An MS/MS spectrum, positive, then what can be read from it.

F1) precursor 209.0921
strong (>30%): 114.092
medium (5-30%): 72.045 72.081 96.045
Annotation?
Likely formula C10H12N2O3 ([M+H]+, ion C10H13N2O3+). Collision energy 30.

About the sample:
MS platform: Thermo Orbitrap Exploris 480
Preparation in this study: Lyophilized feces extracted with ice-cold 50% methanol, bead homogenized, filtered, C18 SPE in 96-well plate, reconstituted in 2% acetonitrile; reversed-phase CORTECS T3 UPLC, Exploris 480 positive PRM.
This injection: clinical group: healthy control; extract: 50% methanol, C18 solid phase extraction; material: feces; condition: Control; chromatography: Reversed phase; CORTECS UPLC T3 (50 x 2.1mm, 1.6um)
Dataset: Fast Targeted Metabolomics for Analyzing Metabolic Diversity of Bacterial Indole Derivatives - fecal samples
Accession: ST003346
